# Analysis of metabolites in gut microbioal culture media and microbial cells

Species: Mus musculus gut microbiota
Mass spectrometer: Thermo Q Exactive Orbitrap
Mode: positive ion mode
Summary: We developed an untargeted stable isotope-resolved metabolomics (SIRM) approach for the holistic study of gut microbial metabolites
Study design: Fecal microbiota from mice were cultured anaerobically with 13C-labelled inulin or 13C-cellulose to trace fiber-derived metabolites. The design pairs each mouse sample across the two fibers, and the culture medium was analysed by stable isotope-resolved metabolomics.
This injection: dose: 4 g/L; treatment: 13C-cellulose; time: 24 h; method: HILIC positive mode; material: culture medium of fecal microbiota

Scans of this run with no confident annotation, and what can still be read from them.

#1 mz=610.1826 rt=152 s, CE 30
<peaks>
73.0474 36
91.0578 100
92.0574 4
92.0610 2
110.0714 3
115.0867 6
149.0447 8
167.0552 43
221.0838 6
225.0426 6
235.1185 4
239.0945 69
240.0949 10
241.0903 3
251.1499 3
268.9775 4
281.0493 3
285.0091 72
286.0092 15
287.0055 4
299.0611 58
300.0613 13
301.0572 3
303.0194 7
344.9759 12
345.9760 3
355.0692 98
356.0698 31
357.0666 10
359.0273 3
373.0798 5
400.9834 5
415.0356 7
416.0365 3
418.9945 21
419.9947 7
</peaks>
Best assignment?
Reads as siloxane background ion. Confidence 0.95.

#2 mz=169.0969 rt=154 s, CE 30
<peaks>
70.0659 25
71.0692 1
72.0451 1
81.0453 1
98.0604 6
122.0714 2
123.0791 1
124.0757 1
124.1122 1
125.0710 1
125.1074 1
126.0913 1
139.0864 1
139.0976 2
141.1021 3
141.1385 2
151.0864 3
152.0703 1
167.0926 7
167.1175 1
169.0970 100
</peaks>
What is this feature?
Tentatively Cyclo(-Ala-Pro), CC1N=C(O)C2CCCN2C1=O (C8H12N2O2, [M+H]+). Confidence 0.68.
Chance of each structure for C8H12N2O2 [M+H]+: Cyclo(-Ala-Pro), CC1N=C(O)C2CCCN2C1=O: 0.68 | something else: 0.32
Annotated peaks: 70.0659 C4H8N+ (loss of C4H5NO2) | 72.0451 C3H6NO+ (loss of C5H7NO) | 81.0453 C4H5N2+ (loss of C4H8O2) | 98.0604 C5H8NO+ (loss of C3H5NO) | 141.1021 C7H13N2O+ (loss of CO) | 151.0864 C8H11N2O+ (loss of H2O) | 169.0970 C8H13N2O2+ precursor

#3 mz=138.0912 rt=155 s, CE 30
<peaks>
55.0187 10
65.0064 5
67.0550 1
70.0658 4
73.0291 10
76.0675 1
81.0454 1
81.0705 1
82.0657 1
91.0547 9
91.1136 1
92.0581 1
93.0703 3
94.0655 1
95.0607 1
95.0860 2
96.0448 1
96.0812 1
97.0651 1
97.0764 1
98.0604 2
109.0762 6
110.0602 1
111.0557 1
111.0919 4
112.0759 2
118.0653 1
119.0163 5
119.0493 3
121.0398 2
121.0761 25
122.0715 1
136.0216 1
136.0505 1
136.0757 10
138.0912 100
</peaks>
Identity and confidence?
C8H12NO+; most likely C8H11NO as [M+H]+. No structure assigned.

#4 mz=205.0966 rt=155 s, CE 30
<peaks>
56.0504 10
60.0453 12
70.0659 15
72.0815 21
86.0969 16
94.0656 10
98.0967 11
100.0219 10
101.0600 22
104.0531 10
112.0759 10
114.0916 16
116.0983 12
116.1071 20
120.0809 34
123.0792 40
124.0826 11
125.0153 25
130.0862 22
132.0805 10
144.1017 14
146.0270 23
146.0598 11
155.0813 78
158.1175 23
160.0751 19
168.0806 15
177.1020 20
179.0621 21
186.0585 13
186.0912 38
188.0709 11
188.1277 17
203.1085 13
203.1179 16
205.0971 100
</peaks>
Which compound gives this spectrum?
Ion formula probably C11H13N2O2+.

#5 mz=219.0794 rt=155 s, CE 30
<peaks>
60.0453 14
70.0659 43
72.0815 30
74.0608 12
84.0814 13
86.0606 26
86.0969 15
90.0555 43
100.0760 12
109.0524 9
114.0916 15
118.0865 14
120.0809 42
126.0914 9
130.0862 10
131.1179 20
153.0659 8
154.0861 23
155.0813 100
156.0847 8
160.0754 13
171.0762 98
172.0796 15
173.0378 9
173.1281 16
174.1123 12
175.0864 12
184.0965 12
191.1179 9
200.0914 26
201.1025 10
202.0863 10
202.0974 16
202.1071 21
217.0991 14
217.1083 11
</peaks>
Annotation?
C8H15N2O3S+; most likely C8H14N2O3S as [M+H]+. No structure assigned. Confidence 0.77.
Chance of each structure for C8H14N2O3S [M+H]+: CSCCC1NC(=O)C(CO)NC1=O: 0.12 | something else: 0.88
Annotated peaks: 60.0453 C2H6NO+ | 70.0659 C4H8N+ | 72.0815 C4H10N+ | 74.0608 C3H8NO+ | 84.0814 C5H10N+ | 86.0606 C4H8NO+ | 86.0969 C5H12N+ | 90.0555 C3H8NO2+ | 100.0760 C5H10NO+ | 114.0916 C6H12NO+ | 118.0865 C5H12NO2+ | 120.0809 C8H10N+ (loss of H5NO3S) | 126.0914 C7H12NO+ (loss of CH3NO2S) | 130.0862 C6H12NO2+ (loss of C2H3NOS) | 131.1179 C6H15N2O+ (loss of C2O2S) | 153.0659 C7H9N2O2+ (loss of CH6OS) | 154.0861 C8H12NO2+ (loss of H3NOS) | 155.0813 C7H11N2O2+ (loss of CH4OS) | 171.0762 C7H11N2O3+ (loss of CH4S) | 173.0378 C6H9N2O2S+ (loss of C2H6O)

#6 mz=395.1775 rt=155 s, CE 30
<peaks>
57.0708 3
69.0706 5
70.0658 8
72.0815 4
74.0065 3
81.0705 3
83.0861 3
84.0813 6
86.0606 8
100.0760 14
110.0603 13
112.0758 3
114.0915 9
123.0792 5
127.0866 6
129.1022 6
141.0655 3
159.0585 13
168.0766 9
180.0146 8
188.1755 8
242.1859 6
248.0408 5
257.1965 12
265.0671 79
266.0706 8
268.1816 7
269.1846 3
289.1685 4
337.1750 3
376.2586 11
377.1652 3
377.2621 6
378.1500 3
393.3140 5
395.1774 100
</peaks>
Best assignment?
Fragments with one fitting formula: 168.0766 C7H10N3O2+, 100.0760 C5H10NO+, 86.0606 C4H8NO+, 84.0813 C5H10N+, 70.0658 C4H8N+, 69.0706 C5H9+.

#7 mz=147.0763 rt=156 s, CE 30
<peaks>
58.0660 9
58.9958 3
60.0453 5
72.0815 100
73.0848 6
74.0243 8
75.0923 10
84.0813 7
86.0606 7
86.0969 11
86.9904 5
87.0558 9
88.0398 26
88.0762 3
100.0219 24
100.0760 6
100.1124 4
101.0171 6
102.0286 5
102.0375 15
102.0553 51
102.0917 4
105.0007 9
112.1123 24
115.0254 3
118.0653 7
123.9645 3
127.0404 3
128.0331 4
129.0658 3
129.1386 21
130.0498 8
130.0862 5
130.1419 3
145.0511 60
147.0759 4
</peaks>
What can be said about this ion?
C5H11N2O3+; most likely C5H10N2O3 as [M+H]+. No structure assigned. Confidence 0.81.
Chance of each structure for C5H10N2O3 [M+H]+: Glutamine, NC(=O)CCC(N)C(=O)O: 0.06 | Asparagine methyl ester, COC(=O)C(N)CC(N)=O: 0.05 | 3-acetamido-3-aminopropanoic acid, CC(=O)NC(N)CC(=O)O: 0.04 | something else: 0.85
Annotated peaks: 58.0660 C3H8N+ (loss of C2H3NO3) | 60.0453 C2H6NO+ (loss of C3H5NO2) | 72.0815 C4H10N+ (loss of CHNO3) | 74.0243 C2H4NO2+ (loss of C3H7NO) | 75.0923 C3H11N2+ (loss of C2O3) | 86.0606 C4H8NO+ (loss of CH3NO2) | 87.0558 C3H7N2O+ (loss of C2H4O2) | 88.0398 C3H6NO2+ (loss of C2H5NO) | 102.0553 C4H8NO2+ (loss of CH3NO) | 130.0498 C5H8NO3+ (loss of NH3) | 147.0759 C5H11N2O3+ precursor

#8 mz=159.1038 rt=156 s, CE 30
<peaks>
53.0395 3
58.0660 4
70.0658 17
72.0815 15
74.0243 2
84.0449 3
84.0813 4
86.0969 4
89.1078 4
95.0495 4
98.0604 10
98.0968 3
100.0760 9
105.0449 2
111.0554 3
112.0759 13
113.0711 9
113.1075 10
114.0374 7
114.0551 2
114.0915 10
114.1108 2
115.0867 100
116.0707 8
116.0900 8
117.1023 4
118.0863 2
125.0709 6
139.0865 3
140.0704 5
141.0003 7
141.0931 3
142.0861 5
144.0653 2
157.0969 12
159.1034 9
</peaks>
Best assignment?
No confident match or formula. The spectrum may be mixed.

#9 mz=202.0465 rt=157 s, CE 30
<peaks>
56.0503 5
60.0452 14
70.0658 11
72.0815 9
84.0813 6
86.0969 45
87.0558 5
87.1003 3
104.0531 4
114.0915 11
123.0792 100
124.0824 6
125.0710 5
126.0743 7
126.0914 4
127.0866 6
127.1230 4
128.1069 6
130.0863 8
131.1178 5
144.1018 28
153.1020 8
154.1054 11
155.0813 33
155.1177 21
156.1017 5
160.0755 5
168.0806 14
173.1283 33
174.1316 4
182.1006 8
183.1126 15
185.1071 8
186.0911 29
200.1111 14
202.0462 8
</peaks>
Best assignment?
Fragments with one fitting formula: 60.0452 C2H6NO+. The spectrum may be mixed.

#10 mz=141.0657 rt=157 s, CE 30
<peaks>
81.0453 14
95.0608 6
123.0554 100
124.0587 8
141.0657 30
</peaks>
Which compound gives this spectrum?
Tentatively imidazole propionate, O=C(O)CCc1c[nH]cn1 (C6H8N2O2, [M+H]+). Class: Azoles. Confidence 0.53.
Chance of each structure for C6H8N2O2 [M+H]+: imidazole propionate, O=C(O)CCc1c[nH]cn1: 0.53 | 2-(1,2-dihydropyrazin-2-yl)acetic acid, O=C(O)CC1C=NC=CN1: 0.05 | something else: 0.42
Annotated peaks: 81.0453 C4H5N2+ (loss of C2H4O2) | 95.0608 C5H7N2+ (loss of CH2O2) | 123.0554 C6H7N2O+ (loss of H2O) | 141.0657 C6H9N2O2+ precursor

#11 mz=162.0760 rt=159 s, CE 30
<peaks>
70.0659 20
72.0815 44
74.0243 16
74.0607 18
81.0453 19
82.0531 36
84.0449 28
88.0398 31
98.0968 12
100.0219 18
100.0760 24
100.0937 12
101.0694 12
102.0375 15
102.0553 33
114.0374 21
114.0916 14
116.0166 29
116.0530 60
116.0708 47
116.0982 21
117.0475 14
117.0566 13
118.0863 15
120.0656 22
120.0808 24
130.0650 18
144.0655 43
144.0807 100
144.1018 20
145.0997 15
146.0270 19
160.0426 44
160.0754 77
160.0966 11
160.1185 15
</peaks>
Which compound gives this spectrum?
Ion formula C6H12NO4+; adduct and structure open. The spectrum may be mixed.

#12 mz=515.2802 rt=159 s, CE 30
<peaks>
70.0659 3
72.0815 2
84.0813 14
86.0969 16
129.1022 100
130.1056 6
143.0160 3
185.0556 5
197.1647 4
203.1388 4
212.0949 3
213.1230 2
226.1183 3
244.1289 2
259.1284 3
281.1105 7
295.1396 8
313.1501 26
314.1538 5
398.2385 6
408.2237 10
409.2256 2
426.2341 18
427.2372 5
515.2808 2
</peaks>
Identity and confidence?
Fragments with one fitting formula: 86.0969 C5H12N+, 84.0813 C5H10N+.

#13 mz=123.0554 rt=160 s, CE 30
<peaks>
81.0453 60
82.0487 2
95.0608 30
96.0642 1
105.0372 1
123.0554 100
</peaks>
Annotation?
Tentatively imidazole propionate, O=C(O)CCc1c[nH]cn1 or a related isomer (C6H8N2O2, [M+H-H2O]+). Confidence 0.64.
Chance of each structure for C6H8N2O2 [M+H-H2O]+: imidazole propionate, O=C(O)CCc1c[nH]cn1: 0.41 | something else: 0.59
Annotated peaks: 81.0453 C4H5N2+ (loss of C2H2O) | 95.0608 C5H7N2+ (loss of CO) | 123.0554 C6H7N2O+ precursor

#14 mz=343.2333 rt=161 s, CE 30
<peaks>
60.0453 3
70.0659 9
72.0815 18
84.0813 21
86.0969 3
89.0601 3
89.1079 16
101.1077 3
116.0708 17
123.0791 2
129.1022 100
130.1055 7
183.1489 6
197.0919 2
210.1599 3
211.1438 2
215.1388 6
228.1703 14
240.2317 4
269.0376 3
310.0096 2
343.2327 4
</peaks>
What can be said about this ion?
Tentatively Lys-Val-Pro, CC(C)C(NC(=O)C(N)CCCCN)C(=O)N1CCCC1C(=O)O or a related isomer (C16H30N4O4, [M+H]+). Confidence 0.51.
Chance of each structure for C16H30N4O4 [M+H]+: Lys-Val-Pro, CC(C)C(NC(=O)C(N)CCCCN)C(=O)N1CCCC1C(=O)O: 0.36 | something else: 0.64
Annotated peaks: 70.0659 C4H8N+ | 72.0815 C4H10N+ | 84.0813 C5H10N+ | 89.1079 C4H13N2+ | 116.0708 C5H10NO2+ | 129.1022 C6H13N2O+ | 183.1489 C10H19N2O+ | 215.1388 C10H19N2O3+ | 228.1703 C11H22N3O2+ | 240.2317 C15H30NO+ | 343.2327 C16H31N4O4+ precursor

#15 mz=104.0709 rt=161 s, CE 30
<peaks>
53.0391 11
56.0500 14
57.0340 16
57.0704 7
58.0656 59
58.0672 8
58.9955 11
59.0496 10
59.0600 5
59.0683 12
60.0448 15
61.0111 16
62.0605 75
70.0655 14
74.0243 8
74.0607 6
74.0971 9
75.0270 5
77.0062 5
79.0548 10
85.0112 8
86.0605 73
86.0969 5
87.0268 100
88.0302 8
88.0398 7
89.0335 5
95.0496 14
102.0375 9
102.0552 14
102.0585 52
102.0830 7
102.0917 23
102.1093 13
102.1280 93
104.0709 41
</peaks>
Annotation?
Ion formula probably C4H10NO2+. This scan alone may not settle the call.

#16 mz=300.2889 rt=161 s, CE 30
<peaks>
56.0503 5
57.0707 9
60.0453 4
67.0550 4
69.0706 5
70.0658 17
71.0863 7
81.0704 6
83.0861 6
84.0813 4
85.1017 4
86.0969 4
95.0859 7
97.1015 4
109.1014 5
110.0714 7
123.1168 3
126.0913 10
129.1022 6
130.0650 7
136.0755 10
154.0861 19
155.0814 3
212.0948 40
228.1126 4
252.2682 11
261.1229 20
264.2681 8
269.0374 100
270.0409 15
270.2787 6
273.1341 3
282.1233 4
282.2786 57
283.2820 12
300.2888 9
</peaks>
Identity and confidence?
C18H38NO2+; most likely C18H37NO2 as [M+H]+. No structure assigned. Some main peaks are unassigned, so the spectrum may be mixed. The spectrum may be mixed.
